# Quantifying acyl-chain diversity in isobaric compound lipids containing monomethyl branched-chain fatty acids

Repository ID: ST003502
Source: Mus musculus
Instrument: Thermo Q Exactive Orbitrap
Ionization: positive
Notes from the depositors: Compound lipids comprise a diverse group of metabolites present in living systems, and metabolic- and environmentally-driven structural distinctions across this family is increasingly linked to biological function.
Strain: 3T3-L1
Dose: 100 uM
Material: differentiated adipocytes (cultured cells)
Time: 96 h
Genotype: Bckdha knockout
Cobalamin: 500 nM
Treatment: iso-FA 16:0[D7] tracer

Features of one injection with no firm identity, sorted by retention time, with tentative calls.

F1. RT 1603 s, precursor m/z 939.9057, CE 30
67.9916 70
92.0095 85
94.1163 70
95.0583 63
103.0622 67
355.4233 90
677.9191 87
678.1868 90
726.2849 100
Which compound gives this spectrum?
Tentative composition C58H119N2O6+. Another ion of the same compound would help confirm this. Much of the strong signal is not assigned to this ion.

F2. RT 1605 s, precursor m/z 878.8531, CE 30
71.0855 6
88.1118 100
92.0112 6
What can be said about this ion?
Fragments with one fitting formula: 88.1118 C5H14N+, 71.0855 C5H11+.

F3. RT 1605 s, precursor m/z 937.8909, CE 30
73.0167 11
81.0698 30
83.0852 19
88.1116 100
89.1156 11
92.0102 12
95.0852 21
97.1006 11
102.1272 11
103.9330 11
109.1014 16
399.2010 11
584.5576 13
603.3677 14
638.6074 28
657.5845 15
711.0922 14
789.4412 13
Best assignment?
Fragments with one fitting formula: 109.1014 C8H13+, 102.1272 C6H16N+, 97.1006 C7H13+, 95.0852 C7H11+, 88.1116 C5H14N+, 83.0852 C6H11+, 81.0698 C6H9+.

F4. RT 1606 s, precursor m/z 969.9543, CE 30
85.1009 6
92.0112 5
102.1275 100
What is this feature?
Fragments with one fitting formula: 102.1275 C6H16N+, 85.1009 C6H13+.

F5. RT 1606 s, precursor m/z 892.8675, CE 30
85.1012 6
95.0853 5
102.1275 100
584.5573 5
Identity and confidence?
Fragments with one fitting formula: 102.1275 C6H16N+, 95.0853 C7H11+, 85.1012 C6H13+. The spectrum may be mixed.

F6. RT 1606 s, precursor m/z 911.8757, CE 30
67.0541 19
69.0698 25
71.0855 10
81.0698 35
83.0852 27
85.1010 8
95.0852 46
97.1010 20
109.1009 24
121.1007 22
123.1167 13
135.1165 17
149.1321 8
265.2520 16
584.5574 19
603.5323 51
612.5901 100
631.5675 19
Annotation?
Fragments with one fitting formula: 149.1321 C11H17+, 135.1165 C10H15+, 123.1167 C9H15+, 121.1007 C9H13+, 109.1009 C8H13+, 97.1010 C7H13+, 95.0852 C7H11+, 85.1010 C6H13+, 83.0852 C6H11+, 81.0698 C6H9+, 71.0855 C5H11+, 69.0698 C5H9+, 67.0541 C5H7+.

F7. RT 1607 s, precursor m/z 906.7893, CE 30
71.0852 39 C5H11+
74.0265 41
74.0961 48 C4H12N+
83.9571 42
88.1117 100 C5H14N+
102.1271 90 C6H16N+
139.1319 38
200.0403 39
271.0859 44
332.8725 46
569.5237 46 C37H70NaO2+
569.6183 44
606.5562 50 C40H73NNaO+
Annotation?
Tentative composition C57H105NNaO5+. Another ion of the same compound would help confirm this. Estimated probability 0.56.

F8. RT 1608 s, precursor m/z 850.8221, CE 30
60.0808 29
67.0541 39 C5H7+
69.0697 49 C5H9+
71.0854 74 C5H11+
81.0697 69 C6H9+
83.0852 66 C6H11+
85.1009 56 C6H13+
93.0697 12 C7H9+
95.0852 100 C7H11+
97.1009 48 C7H13+
109.1009 52 C8H13+
111.1165 13 C8H15+
121.1007 28 C9H13+
123.1162 29 C9H15+
135.1165 21 C10H15+
239.2365 13 C16H31O+
551.4999 36
577.5167 67
What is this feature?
Tentative composition C54H108NO5+. Estimated probability 0.80.

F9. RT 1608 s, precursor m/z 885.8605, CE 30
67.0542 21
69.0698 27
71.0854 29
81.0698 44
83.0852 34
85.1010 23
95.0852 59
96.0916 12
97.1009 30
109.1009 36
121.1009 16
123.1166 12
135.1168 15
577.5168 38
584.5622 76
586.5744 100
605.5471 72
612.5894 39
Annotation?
Fragments with one fitting formula: 135.1168 C10H15+, 123.1166 C9H15+, 121.1009 C9H13+, 109.1009 C8H13+, 97.1009 C7H13+, 95.0852 C7H11+, 85.1010 C6H13+, 83.0852 C6H11+, 81.0698 C6H9+, 71.0854 C5H11+, 69.0698 C5H9+, 67.0542 C5H7+.

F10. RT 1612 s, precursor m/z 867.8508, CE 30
67.0539 28 C5H7+
69.0697 40 C5H9+
71.0854 20 C5H11+
81.0698 35 C6H9+
83.0854 42 C6H11+
88.1117 20 C5H14N+
92.0086 39
95.0853 53 C7H11+
97.1006 36 C7H13+
102.1275 100 C6H16N+
107.0854 24 C8H11+
109.1006 21 C8H13+
121.1009 21 C9H13+
265.2540 26
266.2820 21
584.5619 89
587.5748 25
603.5288 65
Identity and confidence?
Tentative composition C54H111N2O5+. Another ion of the same compound would help confirm this. Estimated probability 0.63.

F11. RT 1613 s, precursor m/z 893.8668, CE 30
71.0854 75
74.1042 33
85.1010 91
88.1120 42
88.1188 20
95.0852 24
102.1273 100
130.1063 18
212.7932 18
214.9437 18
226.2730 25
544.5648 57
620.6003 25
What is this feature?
Fragments with one fitting formula: 102.1273 C6H16N+, 95.0852 C7H11+, 88.1120 C5H14N+, 85.1010 C6H13+, 71.0854 C5H11+.

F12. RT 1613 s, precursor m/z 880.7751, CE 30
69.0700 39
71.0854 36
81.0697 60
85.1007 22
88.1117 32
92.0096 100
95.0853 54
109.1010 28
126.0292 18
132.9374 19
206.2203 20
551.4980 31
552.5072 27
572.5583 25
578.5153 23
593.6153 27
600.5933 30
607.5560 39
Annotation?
Fragments with one fitting formula: 109.1010 C8H13+, 95.0853 C7H11+, 88.1117 C5H14N+, 85.1007 C6H13+, 81.0697 C6H9+, 71.0854 C5H11+, 69.0700 C5H9+.

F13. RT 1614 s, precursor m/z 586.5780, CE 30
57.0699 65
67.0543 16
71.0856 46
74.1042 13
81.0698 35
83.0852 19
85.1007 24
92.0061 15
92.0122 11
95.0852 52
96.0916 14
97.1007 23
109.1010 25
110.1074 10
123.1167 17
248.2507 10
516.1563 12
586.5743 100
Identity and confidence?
Fragments with one fitting formula: 123.1167 C9H15+, 109.1010 C8H13+, 97.1007 C7H13+, 95.0852 C7H11+, 85.1007 C6H13+, 83.0852 C6H11+, 81.0698 C6H9+, 71.0856 C5H11+, 67.0543 C5H7+, 57.0699 C4H9+. Candidate ion formulas, none certain: C36H76NO4+ (score 0.40, explains 69%).

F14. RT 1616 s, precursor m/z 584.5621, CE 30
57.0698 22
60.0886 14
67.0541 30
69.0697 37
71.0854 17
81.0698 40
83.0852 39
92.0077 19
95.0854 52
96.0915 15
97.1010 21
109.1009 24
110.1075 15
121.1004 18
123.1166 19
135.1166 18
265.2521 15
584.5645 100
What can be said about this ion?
Fragments with one fitting formula: 135.1166 C10H15+, 123.1166 C9H15+, 121.1004 C9H13+, 109.1009 C8H13+, 97.1010 C7H13+, 95.0854 C7H11+, 83.0852 C6H11+, 81.0698 C6H9+, 71.0854 C5H11+, 69.0697 C5H9+, 67.0541 C5H7+, 57.0698 C4H9+. Candidate ion formulas, none certain: C36H74NO4+ (score 0.47, explains 79%).

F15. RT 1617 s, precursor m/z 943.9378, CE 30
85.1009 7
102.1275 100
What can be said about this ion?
Fragments with one fitting formula: 102.1275 C6H16N+, 85.1009 C6H13+.

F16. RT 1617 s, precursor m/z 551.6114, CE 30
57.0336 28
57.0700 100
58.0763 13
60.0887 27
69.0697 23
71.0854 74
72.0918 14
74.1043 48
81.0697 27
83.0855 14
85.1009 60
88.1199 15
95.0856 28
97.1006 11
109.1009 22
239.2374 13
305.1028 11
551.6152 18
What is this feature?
Candidate ion formulas, none certain: C38H79O+ (score 0.62, explains 60%). The first would be C38H78O as [M+H]+. Under C38H79O+: assigned ions: 97.1006 C7H13+, 85.1009 C6H13+, 83.0855 C6H11+, 71.0854 C5H11+, 69.0697 C5H9+, 57.0700 C4H9+.

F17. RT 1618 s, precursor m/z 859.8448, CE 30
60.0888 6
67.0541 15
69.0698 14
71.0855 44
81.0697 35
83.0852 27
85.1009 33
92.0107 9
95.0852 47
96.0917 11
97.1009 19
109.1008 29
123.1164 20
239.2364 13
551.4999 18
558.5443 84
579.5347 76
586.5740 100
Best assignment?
Fragments with one fitting formula: 123.1164 C9H15+, 109.1008 C8H13+, 97.1009 C7H13+, 95.0852 C7H11+, 85.1009 C6H13+, 83.0852 C6H11+, 81.0697 C6H9+, 71.0855 C5H11+, 69.0698 C5H9+, 67.0541 C5H7+.

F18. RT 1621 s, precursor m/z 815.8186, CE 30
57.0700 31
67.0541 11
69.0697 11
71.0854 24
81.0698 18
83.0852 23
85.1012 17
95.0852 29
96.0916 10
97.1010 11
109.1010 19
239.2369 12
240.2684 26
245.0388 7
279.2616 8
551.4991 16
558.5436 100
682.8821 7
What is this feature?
Fragments with one fitting formula: 109.1010 C8H13+, 97.1010 C7H13+, 95.0852 C7H11+, 85.1012 C6H13+, 83.0852 C6H11+, 81.0698 C6H9+, 71.0854 C5H11+, 69.0697 C5H9+, 67.0541 C5H7+, 57.0700 C4H9+.

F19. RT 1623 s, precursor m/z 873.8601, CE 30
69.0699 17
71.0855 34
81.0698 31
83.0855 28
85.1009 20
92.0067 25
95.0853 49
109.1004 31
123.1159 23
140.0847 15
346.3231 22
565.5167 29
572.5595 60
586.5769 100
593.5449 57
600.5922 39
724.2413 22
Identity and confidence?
Fragments with one fitting formula: 109.1004 C8H13+, 95.0853 C7H11+, 85.1009 C6H13+, 83.0855 C6H11+, 81.0698 C6H9+, 71.0855 C5H11+, 69.0699 C5H9+.

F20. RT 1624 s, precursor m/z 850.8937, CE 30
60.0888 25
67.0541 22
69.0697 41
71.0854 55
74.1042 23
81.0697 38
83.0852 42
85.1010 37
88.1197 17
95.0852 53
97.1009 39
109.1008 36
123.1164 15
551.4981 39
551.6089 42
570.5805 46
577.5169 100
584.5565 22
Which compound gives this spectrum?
Fragments with one fitting formula: 123.1164 C9H15+, 109.1008 C8H13+, 97.1009 C7H13+, 95.0852 C7H11+, 85.1010 C6H13+, 83.0852 C6H11+, 81.0697 C6H9+, 71.0854 C5H11+, 69.0697 C5H9+, 67.0541 C5H7+.

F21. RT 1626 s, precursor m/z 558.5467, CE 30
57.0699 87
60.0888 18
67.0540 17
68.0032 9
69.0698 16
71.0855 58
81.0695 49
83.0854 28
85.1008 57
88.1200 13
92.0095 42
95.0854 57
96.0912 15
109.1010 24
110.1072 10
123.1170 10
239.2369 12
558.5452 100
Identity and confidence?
Fragments with one fitting formula: 123.1170 C9H15+, 109.1010 C8H13+, 95.0854 C7H11+, 85.1008 C6H13+, 83.0854 C6H11+, 81.0695 C6H9+, 71.0855 C5H11+, 69.0698 C5H9+, 67.0540 C5H7+, 57.0699 C4H9+. Candidate ion formulas, none certain: C34H72NO4+ (score 0.44, explains 72%).

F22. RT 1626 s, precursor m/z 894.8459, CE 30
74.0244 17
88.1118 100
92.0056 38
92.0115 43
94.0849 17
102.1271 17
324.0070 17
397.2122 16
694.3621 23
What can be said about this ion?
Ion formula C56H112NO6+; adduct and structure open. This scan alone may not settle the call.

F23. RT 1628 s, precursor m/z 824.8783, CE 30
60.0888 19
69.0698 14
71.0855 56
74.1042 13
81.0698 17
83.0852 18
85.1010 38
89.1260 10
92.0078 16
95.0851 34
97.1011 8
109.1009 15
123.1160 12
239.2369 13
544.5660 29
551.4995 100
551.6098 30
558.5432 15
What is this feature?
Fragments with one fitting formula: 123.1160 C9H15+, 109.1009 C8H13+, 97.1011 C7H13+, 95.0851 C7H11+, 85.1010 C6H13+, 83.0852 C6H11+, 81.0698 C6H9+, 71.0855 C5H11+, 69.0698 C5H9+.

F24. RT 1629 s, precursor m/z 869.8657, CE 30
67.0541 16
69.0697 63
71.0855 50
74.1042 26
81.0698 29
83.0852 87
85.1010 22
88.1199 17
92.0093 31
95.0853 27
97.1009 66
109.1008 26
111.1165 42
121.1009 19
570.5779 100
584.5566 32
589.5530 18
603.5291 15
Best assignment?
Fragments with one fitting formula: 121.1009 C9H13+, 111.1165 C8H15+, 109.1008 C8H13+, 97.1009 C7H13+, 95.0853 C7H11+, 85.1010 C6H13+, 83.0852 C6H11+, 81.0698 C6H9+, 71.0855 C5H11+, 69.0697 C5H9+, 67.0541 C5H7+.

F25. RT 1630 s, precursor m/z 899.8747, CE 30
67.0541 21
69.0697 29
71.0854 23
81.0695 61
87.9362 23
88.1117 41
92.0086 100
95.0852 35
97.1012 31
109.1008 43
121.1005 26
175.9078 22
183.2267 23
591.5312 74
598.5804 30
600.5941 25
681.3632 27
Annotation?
Fragments with one fitting formula: 121.1005 C9H13+, 109.1008 C8H13+, 97.1012 C7H13+, 95.0852 C7H11+, 88.1117 C5H14N+, 81.0695 C6H9+, 71.0854 C5H11+, 69.0697 C5H9+, 67.0541 C5H7+.
